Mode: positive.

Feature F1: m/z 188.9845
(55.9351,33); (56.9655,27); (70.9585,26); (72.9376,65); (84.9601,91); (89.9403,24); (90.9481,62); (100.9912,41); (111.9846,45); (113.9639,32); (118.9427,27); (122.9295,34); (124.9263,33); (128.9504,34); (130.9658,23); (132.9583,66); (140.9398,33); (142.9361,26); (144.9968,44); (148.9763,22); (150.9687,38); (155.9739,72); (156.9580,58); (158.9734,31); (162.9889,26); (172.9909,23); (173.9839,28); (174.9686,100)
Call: Likely inorganic or metal-containing ion. Confidence 0.80. Retention 6.2 min.

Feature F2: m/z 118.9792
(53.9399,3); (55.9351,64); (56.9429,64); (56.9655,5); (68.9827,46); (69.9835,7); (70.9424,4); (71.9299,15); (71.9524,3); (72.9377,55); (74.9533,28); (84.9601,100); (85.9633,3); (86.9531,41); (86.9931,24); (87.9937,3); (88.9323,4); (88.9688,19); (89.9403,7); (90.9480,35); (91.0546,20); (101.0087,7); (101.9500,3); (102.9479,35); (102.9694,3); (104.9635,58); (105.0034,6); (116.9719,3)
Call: Likely inorganic or metal-containing ion. Confidence 0.80. Retention 6.2 min.

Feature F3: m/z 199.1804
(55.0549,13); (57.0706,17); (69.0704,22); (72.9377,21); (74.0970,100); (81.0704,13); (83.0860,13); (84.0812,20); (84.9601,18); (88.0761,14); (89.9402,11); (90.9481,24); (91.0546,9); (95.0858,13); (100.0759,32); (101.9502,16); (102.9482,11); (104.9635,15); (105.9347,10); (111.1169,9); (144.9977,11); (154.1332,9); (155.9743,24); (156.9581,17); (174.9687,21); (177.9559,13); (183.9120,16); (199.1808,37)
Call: Ion formula probably C11H23N2O+. Confidence 0.58. Retention 6.2 min.
Structure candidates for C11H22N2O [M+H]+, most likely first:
- 3-cyclohexyl-1,1-diethylurea, CCN(CC)C(=O)NC1CCCCC1, p=0.19
- other, p=0.81
Peaks:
- m/z 55.0549 C4H7+
- m/z 57.0706 C4H9+
- m/z 69.0704 C5H9+
- m/z 74.0970 C4H12N+
- m/z 81.0704 C6H9+
- m/z 83.0860 C6H11+
- m/z 84.0812 C5H10N+
- m/z 88.0761 C4H10NO+
- m/z 91.0546 C7H7+
- m/z 95.0858 C7H11+
- m/z 100.0759 C5H10NO+ (C6H13N lost)
- m/z 111.1169 C8H15+ (C3H8N2O lost)
- m/z 199.1808 C11H23N2O+ precursor

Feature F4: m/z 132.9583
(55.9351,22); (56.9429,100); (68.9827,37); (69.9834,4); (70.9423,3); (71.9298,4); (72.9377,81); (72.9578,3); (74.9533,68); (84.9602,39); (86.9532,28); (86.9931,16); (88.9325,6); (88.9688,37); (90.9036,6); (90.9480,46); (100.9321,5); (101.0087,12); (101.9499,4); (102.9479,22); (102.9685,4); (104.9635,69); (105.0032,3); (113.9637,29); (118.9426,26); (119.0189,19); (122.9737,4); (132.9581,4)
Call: Likely inorganic or metal-containing ion. Confidence 0.80. Retention 6.2 min.

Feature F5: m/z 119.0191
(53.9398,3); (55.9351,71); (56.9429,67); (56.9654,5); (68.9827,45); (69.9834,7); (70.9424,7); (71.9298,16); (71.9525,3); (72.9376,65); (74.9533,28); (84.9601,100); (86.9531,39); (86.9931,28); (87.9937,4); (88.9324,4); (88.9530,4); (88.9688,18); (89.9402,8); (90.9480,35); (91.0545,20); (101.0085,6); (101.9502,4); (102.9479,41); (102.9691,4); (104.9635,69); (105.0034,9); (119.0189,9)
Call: Likely inorganic or metal-containing ion. Confidence 0.80. Retention 6.1 min.

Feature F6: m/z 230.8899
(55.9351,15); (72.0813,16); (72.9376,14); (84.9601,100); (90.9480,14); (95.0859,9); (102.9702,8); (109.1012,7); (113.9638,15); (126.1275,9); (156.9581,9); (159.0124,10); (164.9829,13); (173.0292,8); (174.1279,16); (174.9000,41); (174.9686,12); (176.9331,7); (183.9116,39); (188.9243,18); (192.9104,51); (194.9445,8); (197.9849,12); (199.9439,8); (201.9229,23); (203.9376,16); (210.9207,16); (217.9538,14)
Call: Ion formula probably C4HBrNaO5+. Some main peaks are unassigned, so the spectrum may be mixed. Retention 6.1 min.

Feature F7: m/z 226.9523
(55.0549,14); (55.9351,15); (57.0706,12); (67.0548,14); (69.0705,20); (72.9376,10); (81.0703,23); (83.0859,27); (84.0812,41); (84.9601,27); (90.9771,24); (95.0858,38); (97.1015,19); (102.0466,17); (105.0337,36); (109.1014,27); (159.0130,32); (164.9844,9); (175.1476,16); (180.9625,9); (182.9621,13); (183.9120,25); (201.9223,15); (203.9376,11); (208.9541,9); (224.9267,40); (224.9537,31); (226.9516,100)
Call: Neutral losses: CO2 to 182.9621. No confident formula. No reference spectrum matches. Retention 6.2 min.

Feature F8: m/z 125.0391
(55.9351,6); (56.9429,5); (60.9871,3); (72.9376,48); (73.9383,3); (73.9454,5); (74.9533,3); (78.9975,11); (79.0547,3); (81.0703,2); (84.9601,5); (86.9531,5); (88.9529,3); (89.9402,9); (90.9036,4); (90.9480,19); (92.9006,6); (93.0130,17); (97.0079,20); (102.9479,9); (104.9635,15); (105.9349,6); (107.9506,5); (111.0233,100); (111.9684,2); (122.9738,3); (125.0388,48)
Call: Neutral losses: C2H4 to 97.0079, CH4O to 93.0130, C2H6O to 78.9975. No confident formula. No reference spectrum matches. Retention 6.2 min.

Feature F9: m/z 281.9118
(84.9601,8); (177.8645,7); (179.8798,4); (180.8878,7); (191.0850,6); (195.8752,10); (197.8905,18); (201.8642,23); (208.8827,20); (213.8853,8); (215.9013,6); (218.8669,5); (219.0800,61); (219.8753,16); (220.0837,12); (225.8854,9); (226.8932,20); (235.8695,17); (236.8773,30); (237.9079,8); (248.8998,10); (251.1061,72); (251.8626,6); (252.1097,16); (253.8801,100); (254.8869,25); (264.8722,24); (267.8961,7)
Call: Likely inorganic or metal-containing ion. Confidence 0.80. Retention 6.2 min.

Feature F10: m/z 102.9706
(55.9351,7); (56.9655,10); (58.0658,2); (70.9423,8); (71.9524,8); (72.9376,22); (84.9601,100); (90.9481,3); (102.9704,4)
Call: Likely inorganic or metal-containing ion. Confidence 0.80. Retention 6.1 min.

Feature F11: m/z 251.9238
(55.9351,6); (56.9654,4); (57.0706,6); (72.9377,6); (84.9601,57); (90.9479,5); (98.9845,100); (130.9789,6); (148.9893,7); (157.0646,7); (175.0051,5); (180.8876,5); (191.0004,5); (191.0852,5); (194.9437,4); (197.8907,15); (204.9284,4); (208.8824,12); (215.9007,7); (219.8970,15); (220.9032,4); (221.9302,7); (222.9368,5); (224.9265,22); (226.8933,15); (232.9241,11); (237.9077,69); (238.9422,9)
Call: Likely inorganic or metal-containing ion. Confidence 0.80. Retention 6.1 min.

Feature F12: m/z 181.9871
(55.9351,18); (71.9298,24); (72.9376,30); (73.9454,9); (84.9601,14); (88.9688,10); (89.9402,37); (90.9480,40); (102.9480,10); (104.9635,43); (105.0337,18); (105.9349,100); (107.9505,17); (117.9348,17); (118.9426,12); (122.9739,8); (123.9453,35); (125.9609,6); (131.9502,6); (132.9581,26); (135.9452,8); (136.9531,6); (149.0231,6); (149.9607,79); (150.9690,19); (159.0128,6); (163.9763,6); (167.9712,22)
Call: Likely inorganic or metal-containing ion. Confidence 0.80. Retention 6.2 min.

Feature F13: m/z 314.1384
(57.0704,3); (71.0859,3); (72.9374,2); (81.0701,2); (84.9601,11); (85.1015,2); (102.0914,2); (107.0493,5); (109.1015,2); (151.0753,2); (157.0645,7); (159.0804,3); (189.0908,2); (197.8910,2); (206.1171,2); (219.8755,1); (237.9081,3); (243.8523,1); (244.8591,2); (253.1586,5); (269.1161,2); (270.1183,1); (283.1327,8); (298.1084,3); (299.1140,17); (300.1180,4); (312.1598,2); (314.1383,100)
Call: Ion formula probably C18H20NO4+. Retention 6.2 min.

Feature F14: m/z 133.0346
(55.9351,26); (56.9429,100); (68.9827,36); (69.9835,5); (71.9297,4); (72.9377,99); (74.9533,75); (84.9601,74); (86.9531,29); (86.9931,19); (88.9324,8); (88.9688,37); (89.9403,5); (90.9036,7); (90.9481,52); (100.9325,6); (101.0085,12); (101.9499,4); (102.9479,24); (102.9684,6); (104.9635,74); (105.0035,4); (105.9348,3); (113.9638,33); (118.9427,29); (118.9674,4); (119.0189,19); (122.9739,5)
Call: Neutral losses: CH4O to 101.0085, C2H6O to 86.9931. No confident formula. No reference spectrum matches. Retention 6.2 min.

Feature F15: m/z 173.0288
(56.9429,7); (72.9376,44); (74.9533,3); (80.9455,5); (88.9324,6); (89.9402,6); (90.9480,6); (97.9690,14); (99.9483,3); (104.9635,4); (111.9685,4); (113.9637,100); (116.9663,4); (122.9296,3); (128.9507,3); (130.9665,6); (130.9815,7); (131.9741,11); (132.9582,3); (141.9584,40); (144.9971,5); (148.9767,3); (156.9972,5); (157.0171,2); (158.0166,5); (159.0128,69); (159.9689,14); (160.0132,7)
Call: Likely inorganic or metal-containing ion. Confidence 0.80. Retention 6.2 min.

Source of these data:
Species: Nelumbo nucifera
Mass spectrometer: Q Exactive
Study design: Lotus leaf (Nelumbinis Folium) was analysed by LC-MS/MS for a GNPS molecular networking workshop.
Material: leaf
Method: Q Exactive
Study: Workshop molecular network
Accession: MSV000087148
